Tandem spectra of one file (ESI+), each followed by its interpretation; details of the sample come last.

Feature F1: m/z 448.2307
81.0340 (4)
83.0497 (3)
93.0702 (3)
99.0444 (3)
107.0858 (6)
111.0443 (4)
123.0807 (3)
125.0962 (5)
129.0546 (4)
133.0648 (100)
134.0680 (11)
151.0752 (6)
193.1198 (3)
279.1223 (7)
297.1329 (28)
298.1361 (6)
C24H34NO7+; most likely C24H30O7 as [M+NH4]+. No structure assigned. A better scan would help confirm this. Confidence 0.74. It comes off at 4.6 min.
Annotated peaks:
81.0340: C5H5O+
107.0858: C8H11+
125.0962: C8H13O+
129.0546: C6H9O3+
133.0648: C9H9O+
151.0752: C9H11O2+
279.1223: C15H19O5+
297.1329: C15H21O6+

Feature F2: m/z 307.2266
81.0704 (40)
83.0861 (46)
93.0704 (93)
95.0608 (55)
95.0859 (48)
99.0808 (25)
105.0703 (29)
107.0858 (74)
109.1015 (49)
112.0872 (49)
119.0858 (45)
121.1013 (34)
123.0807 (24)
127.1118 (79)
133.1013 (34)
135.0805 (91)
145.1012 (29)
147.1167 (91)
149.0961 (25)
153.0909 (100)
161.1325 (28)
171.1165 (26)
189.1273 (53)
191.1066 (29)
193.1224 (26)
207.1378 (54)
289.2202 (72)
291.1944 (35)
C19H31O3+; most likely C19H30O3 as [M+H]+. No structure assigned. Confidence 0.79. It comes off at 4.7 min.
Annotated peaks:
81.0704: C6H9+
83.0861: C6H11+
93.0704: C7H9+
95.0859: C7H11+
99.0808: C6H11O+
105.0703: C8H9+
107.0858: C8H11+
109.1015: C8H13+
119.0858: C9H11+
121.1013: C9H13+
123.0807: C8H11O+
127.1118: C8H15O+
133.1013: C10H13+
135.0805: C9H11O+
145.1012: C11H13+
147.1167: C11H15+
149.0961: C10H13O+
153.0909: C9H13O2+
161.1325: C12H17+
189.1273: C13H17O+
191.1066: C12H15O2+
193.1224: C12H17O2+
207.1378: C13H19O2+
291.1944: C18H27O3+

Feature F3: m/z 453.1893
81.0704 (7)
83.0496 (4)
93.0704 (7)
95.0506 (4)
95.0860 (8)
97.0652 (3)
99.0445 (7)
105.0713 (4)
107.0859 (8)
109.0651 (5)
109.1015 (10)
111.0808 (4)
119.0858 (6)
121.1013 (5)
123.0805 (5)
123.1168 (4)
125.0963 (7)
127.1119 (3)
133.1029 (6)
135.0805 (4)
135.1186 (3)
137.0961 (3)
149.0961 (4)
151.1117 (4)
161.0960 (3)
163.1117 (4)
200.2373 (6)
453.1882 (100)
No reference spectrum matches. No formula scored well. Fragments with one fitting formula: 127.1119 C8H15O+, 125.0963 C8H13O+, 123.1168 C9H15+, 121.1013 C9H13+, 119.0858 C9H11+, 111.0808 C7H11O+, 109.1015 C8H13+, 109.0651 C7H9O+, 107.0859 C8H11+, 99.0445 C5H7O2+, 97.0652 C6H9O+, 95.0860 C7H11+, 93.0704 C7H9+, 83.0496 C5H7O+, 81.0704 C6H9+. It comes off at 4.7 min.

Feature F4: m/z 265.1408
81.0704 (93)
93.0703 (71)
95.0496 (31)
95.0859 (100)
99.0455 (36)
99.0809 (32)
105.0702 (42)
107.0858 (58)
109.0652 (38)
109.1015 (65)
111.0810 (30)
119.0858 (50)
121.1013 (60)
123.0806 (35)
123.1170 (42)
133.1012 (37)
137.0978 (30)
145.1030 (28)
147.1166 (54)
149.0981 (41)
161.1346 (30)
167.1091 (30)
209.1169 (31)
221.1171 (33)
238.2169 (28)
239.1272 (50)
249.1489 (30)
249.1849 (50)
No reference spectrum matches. No formula scored well. Fragments with one fitting formula: 123.1170 C9H15+, 121.1013 C9H13+, 111.0810 C7H11O+, 109.1015 C8H13+, 109.0652 C7H9O+, 107.0858 C8H11+, 99.0809 C6H11O+, 95.0859 C7H11+, 95.0496 C6H7O+, 93.0703 C7H9+, 81.0704 C6H9+. It comes off at 4.7 min.

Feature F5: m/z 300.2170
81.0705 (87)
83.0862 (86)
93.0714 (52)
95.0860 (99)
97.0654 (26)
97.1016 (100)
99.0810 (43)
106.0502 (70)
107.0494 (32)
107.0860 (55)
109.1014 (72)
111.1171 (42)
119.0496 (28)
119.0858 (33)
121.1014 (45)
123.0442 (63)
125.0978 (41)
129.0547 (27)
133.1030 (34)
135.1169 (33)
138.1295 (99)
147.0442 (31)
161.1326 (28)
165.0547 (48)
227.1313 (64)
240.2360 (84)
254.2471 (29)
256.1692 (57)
Tentatively the lipid FA 13:1 amide of serine (C16H29NO4, [M+H]+). Confidence 0.53. It comes off at 4.7 min.
Annotated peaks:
81.0705: C6H9+
83.0862: C6H11+
95.0860: C7H11+
97.0654: C6H9O+
97.1016: C7H13+
99.0810: C6H11O+
106.0502: C3H8NO3+
107.0494: C7H7O+
107.0860: C8H11+
109.1014: C8H13+
111.1171: C8H15+
119.0496: C8H7O+
119.0858: C9H11+
121.1014: C9H13+
123.0442: C7H7O2+
129.0547: C6H9O3+
135.1169: C10H15+
147.0442: C9H7O2+
161.1326: C12H17+
165.0547: C9H9O3+

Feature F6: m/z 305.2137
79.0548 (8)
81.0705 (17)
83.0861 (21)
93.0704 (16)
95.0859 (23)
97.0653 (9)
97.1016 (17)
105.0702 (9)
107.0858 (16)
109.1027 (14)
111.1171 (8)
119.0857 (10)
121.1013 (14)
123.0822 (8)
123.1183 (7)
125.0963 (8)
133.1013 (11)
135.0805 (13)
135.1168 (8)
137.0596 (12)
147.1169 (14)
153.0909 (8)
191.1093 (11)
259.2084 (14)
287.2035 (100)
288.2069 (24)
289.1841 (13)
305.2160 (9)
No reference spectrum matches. Ranked ion formulas (unconfirmed): C16H33O3S+, score 0.88. Top candidate: [M+H]+ of C16H32O3S. Assuming C16H33O3S+: fragments: 289.1841 C15H29O3S+, 287.2035 C16H31O2S+, 259.2084 C15H31OS+, 191.1093 C9H19O2S+, 153.0909 C9H13O2+, 147.1169 C11H15+, 135.1168 C10H15+, 135.0805 C9H11O+, 133.1013 C10H13+, 125.0963 C8H13O+, 121.1013 C9H13+, 119.0857 C9H11+, 111.1171 C8H15+, 107.0858 C8H11+, 105.0702 C8H9+, 97.1016 C7H13+, 97.0653 C6H9O+, 95.0859 C7H11+, 93.0704 C7H9+, 83.0861 C6H11+, 81.0705 C6H9+, 79.0548 C6H7+. Losses from the precursor: H2O to 287.2035, CH2O2 to 259.2084. It comes off at 4.7 min.

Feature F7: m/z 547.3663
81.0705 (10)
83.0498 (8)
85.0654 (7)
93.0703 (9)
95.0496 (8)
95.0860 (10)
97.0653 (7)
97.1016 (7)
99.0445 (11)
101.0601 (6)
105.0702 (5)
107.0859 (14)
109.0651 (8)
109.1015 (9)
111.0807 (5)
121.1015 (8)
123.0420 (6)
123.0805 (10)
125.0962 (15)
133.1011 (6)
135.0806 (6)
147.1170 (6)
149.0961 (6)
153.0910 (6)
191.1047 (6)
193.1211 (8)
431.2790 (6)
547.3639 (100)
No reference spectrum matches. No formula scored well. Fragments with one fitting formula: 147.1170 C11H15+, 133.1011 C10H13+, 121.1015 C9H13+, 111.0807 C7H11O+, 109.1015 C8H13+, 109.0651 C7H9O+, 107.0859 C8H11+, 105.0702 C8H9+, 101.0601 C5H9O2+, 99.0445 C5H7O2+, 97.1016 C7H13+, 97.0653 C6H9O+, 95.0860 C7H11+, 95.0496 C6H7O+, 93.0703 C7H9+, 85.0654 C5H9O+, 83.0498 C5H7O+, 81.0705 C6H9+. It comes off at 4.7 min.

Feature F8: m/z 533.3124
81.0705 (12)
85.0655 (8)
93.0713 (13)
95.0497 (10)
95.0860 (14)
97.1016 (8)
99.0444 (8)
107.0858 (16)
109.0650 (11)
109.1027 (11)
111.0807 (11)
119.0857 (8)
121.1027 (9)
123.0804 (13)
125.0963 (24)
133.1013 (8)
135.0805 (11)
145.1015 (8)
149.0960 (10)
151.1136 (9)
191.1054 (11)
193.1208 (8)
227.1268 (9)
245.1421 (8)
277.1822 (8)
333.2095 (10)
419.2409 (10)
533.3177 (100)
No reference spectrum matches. No formula scored well. Fragments with one fitting formula: 145.1015 C11H13+, 133.1013 C10H13+, 125.0963 C8H13O+, 119.0857 C9H11+, 111.0807 C7H11O+, 109.0650 C7H9O+, 107.0858 C8H11+, 99.0444 C5H7O2+, 97.1016 C7H13+, 95.0860 C7H11+, 95.0497 C6H7O+, 85.0655 C5H9O+, 81.0705 C6H9+. It comes off at 4.7 min.

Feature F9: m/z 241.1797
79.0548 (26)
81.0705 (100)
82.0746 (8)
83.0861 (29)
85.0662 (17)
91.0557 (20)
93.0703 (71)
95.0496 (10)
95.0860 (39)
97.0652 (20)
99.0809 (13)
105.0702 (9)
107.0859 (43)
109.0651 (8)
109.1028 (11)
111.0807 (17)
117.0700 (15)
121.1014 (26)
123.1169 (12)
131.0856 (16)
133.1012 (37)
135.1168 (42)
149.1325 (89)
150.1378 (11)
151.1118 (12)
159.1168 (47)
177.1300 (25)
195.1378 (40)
Tentatively the lipid FA 12:2;O ethyl ester (C14H24O3, [M+H]+). Confidence 0.57. It comes off at 4.7 min.
Annotated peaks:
79.0548: C6H7+
81.0705: C6H9+
83.0861: C6H11+
93.0703: C7H9+
95.0496: C6H7O+
95.0860: C7H11+
97.0652: C6H9O+
99.0809: C6H11O+
105.0702: C8H9+
107.0859: C8H11+
109.0651: C7H9O+
111.0807: C7H11O+
117.0700: C9H9+
121.1014: C9H13+
123.1169: C9H15+
131.0856: C10H11+
135.1168: C10H15+
149.1325: C11H17+
151.1118: C10H15O+
159.1168: C12H15+
195.1378: C12H19O2+

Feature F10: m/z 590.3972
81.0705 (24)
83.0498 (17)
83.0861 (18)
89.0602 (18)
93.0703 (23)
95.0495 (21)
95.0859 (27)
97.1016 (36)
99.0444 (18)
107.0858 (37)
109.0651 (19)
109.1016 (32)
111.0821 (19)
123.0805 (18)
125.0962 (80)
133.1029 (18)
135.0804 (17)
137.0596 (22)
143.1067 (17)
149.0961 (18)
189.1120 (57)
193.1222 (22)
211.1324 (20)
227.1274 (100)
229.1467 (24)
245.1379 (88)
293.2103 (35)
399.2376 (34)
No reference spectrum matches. No formula scored well. Fragments with one fitting formula: 109.1016 C8H13+, 109.0651 C7H9O+, 107.0858 C8H11+, 99.0444 C5H7O2+, 97.1016 C7H13+, 95.0859 C7H11+, 95.0495 C6H7O+, 93.0703 C7H9+, 89.0602 C4H9O2+, 83.0861 C6H11+, 83.0498 C5H7O+, 81.0705 C6H9+. Commonly read as 89.0602 (polyethylene glycol unit), though other structures fit. It comes off at 4.8 min.

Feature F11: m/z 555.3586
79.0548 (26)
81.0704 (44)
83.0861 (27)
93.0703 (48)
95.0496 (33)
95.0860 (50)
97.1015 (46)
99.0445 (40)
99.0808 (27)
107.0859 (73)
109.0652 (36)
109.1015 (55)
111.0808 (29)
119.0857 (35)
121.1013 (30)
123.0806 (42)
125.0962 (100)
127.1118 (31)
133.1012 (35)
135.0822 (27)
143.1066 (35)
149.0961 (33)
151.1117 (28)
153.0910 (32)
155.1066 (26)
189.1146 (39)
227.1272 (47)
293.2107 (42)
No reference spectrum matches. No formula scored well. Fragments with one fitting formula: 133.1012 C10H13+, 123.0806 C8H11O+, 121.1013 C9H13+, 119.0857 C9H11+, 111.0808 C7H11O+, 109.1015 C8H13+, 109.0652 C7H9O+, 107.0859 C8H11+, 99.0808 C6H11O+, 99.0445 C5H7O2+, 97.1015 C7H13+, 95.0860 C7H11+, 95.0496 C6H7O+, 93.0703 C7H9+, 83.0861 C6H11+, 81.0704 C6H9+, 79.0548 C6H7+. It comes off at 4.8 min.

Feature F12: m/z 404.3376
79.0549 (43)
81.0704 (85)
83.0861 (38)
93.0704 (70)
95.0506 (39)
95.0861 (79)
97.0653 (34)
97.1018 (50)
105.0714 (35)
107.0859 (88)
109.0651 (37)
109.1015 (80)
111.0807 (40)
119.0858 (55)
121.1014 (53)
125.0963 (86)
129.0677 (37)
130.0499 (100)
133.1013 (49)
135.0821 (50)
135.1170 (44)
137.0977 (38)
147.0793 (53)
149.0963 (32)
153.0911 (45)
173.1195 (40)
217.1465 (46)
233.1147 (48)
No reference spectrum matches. No formula scored well. Fragments with one fitting formula: 149.0963 C10H13O+, 135.1170 C10H15+, 133.1013 C10H13+, 130.0499 C5H8NO3+, 125.0963 C8H13O+, 121.1014 C9H13+, 119.0858 C9H11+, 111.0807 C7H11O+, 109.1015 C8H13+, 109.0651 C7H9O+, 107.0859 C8H11+, 97.1018 C7H13+, 97.0653 C6H9O+, 95.0861 C7H11+, 93.0704 C7H9+, 83.0861 C6H11+, 81.0704 C6H9+, 79.0549 C6H7+. It comes off at 4.8 min.

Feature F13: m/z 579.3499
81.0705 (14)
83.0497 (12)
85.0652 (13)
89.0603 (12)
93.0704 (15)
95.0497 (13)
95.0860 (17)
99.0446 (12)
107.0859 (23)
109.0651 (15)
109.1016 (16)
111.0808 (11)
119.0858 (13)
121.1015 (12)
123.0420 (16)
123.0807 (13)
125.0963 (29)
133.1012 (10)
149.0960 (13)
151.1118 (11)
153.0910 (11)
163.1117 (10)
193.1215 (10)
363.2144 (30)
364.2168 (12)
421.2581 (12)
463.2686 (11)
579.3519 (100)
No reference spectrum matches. No formula scored well. Fragments with one fitting formula: 133.1012 C10H13+, 125.0963 C8H13O+, 123.0807 C8H11O+, 121.1015 C9H13+, 119.0858 C9H11+, 111.0808 C7H11O+, 109.1016 C8H13+, 109.0651 C7H9O+, 107.0859 C8H11+, 99.0446 C5H7O2+, 95.0860 C7H11+, 95.0497 C6H7O+, 93.0704 C7H9+, 89.0603 C4H9O2+, 85.0652 C5H9O+, 83.0497 C5H7O+, 81.0705 C6H9+. Commonly read as 89.0603 (polyethylene glycol unit), though other structures fit. It comes off at 4.8 min.

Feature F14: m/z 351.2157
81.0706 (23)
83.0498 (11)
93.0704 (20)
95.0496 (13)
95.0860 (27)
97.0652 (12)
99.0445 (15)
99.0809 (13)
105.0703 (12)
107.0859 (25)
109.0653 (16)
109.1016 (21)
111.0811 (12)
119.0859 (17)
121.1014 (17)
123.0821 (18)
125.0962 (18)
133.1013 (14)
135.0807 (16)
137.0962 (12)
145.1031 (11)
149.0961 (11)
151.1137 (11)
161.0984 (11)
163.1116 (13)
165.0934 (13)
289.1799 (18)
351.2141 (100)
Ion formula probably C18H32NaO5+. Confidence 0.58. It comes off at 4.8 min.
Annotated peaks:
81.0706: C6H9+
83.0498: C5H7O+
93.0704: C7H9+
95.0496: C6H7O+
95.0860: C7H11+
97.0652: C6H9O+
99.0445: C5H7O2+
99.0809: C6H11O+
105.0703: C8H9+
107.0859: C8H11+
109.0653: C7H9O+
109.1016: C8H13+
111.0811: C7H11O+
119.0859: C9H11+
121.1014: C9H13+
125.0962: C8H13O+
133.1013: C10H13+
135.0807: C9H11O+
137.0962: C9H13O+
149.0961: C10H13O+
163.1116: C11H15O+
351.2141: C18H32NaO5+ (precursor)

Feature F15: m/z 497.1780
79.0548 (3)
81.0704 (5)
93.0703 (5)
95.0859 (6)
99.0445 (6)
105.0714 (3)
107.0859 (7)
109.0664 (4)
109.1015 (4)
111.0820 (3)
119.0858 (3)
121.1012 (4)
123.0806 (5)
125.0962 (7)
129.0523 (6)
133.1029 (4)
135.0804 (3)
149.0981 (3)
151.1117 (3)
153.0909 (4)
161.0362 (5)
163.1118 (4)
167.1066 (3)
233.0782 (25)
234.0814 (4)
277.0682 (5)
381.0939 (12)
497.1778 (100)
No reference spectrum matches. No formula scored well. Fragments with one fitting formula: 123.0806 C8H11O+, 121.1012 C9H13+, 119.0858 C9H11+, 109.1015 C8H13+, 107.0859 C8H11+, 99.0445 C5H7O2+, 95.0859 C7H11+, 93.0703 C7H9+, 81.0704 C6H9+, 79.0548 C6H7+. It comes off at 4.8 min.

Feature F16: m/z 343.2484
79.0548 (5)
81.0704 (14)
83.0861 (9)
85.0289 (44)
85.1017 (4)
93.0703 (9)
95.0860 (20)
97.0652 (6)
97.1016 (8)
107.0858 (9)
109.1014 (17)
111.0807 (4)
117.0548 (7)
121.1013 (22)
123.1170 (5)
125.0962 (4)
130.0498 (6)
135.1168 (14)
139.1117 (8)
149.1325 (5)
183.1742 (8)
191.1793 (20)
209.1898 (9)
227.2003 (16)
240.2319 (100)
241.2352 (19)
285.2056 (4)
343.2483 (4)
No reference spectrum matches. No formula scored well. Fragments with one fitting formula: 135.1168 C10H15+, 130.0498 C5H8NO3+, 121.1013 C9H13+, 117.0548 C5H9O3+, 109.1014 C8H13+, 107.0858 C8H11+, 97.1016 C7H13+, 97.0652 C6H9O+, 95.0860 C7H11+, 93.0703 C7H9+, 85.0289 C4H5O2+, 83.0861 C6H11+, 81.0704 C6H9+. It comes off at 4.8 min.

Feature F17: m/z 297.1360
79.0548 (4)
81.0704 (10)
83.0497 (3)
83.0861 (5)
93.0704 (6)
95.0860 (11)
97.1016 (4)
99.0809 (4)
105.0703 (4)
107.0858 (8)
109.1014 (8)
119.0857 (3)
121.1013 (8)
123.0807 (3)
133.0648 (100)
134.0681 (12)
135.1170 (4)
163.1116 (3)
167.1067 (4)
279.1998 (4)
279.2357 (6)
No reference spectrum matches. Ranked ion formulas (unconfirmed): C12H25O6S+, score 0.21. Fragments with one fitting formula: 121.1013 C9H13+, 109.1014 C8H13+, 107.0858 C8H11+, 95.0860 C7H11+, 93.0704 C7H9+, 81.0704 C6H9+. It comes off at 4.8 min.

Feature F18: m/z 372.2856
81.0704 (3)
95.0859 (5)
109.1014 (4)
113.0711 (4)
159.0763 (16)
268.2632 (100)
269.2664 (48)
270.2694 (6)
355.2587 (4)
Ion formula probably C19H38N3O4+. This ion alone may not settle the call. Confidence 0.87. It comes off at 4.8 min.
Annotated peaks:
95.0859: C7H11+
113.0711: C5H9N2O+
159.0763: C6H11N2O3+
268.2632: C17H34NO+

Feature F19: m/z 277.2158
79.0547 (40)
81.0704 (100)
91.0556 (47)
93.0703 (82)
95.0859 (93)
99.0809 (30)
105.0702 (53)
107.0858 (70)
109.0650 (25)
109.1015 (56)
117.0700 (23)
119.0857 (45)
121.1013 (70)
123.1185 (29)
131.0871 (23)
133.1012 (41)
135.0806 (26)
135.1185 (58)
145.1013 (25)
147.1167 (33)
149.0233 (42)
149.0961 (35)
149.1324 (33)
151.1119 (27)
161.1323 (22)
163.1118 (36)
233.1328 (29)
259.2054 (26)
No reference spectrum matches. Ranked ion formulas (unconfirmed): C18H29O2+, score 0.86. Assuming C18H29O2+: peaks explained: 259.2054 C18H27O+, 163.1118 C11H15O+, 161.1323 C12H17+, 151.1119 C10H15O+, 149.1324 C11H17+, 149.0961 C10H13O+, 147.1167 C11H15+, 145.1013 C11H13+, 135.0806 C9H11O+, 133.1012 C10H13+, 121.1013 C9H13+, 119.0857 C9H11+, 117.0700 C9H9+, 109.1015 C8H13+, 109.0650 C7H9O+, 107.0858 C8H11+, 105.0702 C8H9+, 99.0809 C6H11O+, 95.0859 C7H11+, 93.0703 C7H9+, 81.0704 C6H9+, 79.0547 C6H7+. Losses from the precursor: H2O to 259.2054. It comes off at 4.8 min.

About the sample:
Source: Homo sapiens
Acquired on: Q Exactive
Study design: Untargeted LC-MS/MS of human skin swabs collected after people interacted with public drinking fountains, as a course project.
This injection: material: skin swab
Data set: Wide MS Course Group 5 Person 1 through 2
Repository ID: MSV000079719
